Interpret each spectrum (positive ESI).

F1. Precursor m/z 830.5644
57.071  63 "C4H9+"
67.054  79 "C5H7+"
81.070  84 "C6H9+"
86.096  653 "C5H12N+"
95.085  98 "C7H11+"
146.982  999 "C2H5NaO4P+"
184.076  250 "C12H10NO+"
647.497  150
648.517  73
649.529  73
ID: Likely formula C46H82NO8P ([M+Na]+, ion C46H82NNaO8P+). Likely class: Glycerophospholipids. Eluted at 376 s.

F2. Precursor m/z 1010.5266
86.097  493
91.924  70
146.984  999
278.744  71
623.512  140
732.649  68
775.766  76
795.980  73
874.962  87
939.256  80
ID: Fragments with one fitting formula: 86.097 C5H12N+. Formula: undetermined. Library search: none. Eluted at 435 s.

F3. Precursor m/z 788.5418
60.081  18
81.070  16
86.096  175 "C5H12N+"
95.085  15
125.000  42 "C2H6O4P+"
146.982  122
184.073  999 "C5H15NO4P+"
185.077  85
186.078  33
729.483  18
ID: Probably PS 36:2, C42H78NO10P, as [M+H]+. Eluted at 352 s.

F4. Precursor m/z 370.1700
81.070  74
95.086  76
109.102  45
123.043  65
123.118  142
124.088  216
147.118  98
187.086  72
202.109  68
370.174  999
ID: Fragments with one fitting formula: 123.118 C9H15+, 109.102 C8H13+, 95.086 C7H11+, 81.070 C6H9+. Formula: undetermined. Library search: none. Eluted at 214 s.

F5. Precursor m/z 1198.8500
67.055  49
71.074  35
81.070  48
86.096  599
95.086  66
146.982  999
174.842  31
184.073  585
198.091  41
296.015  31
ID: Fragments with one fitting formula: 95.086 C7H11+, 86.096 C5H12N+. Formula: undetermined. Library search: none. Eluted at 364 s.

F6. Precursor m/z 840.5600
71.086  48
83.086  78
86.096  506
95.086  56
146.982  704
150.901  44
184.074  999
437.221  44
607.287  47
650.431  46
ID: Fragments with one fitting formula: 95.086 C7H11+, 86.096 C5H12N+, 83.086 C6H11+. Formula: undetermined. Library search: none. Eluted at 425 s.

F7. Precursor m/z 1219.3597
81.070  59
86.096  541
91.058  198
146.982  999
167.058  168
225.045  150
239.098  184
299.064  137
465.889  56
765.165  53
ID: Fragments with one fitting formula: 86.096 C5H12N+, 81.070 C6H9+. Formula: undetermined. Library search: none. Eluted at 425 s.

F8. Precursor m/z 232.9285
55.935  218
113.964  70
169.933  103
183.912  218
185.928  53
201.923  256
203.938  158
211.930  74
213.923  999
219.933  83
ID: Likely inorganic or metal-containing ion. Eluted at 485 s.

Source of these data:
Organism or sample type: Homo sapiens
Mass spectrometer: Q Exactive
Preparation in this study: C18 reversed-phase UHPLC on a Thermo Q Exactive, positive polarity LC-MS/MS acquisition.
Material: blood plasma
Method: C18 RP-UHPLC, positive mode, Q Exactive
Project: ONR HumanStudy
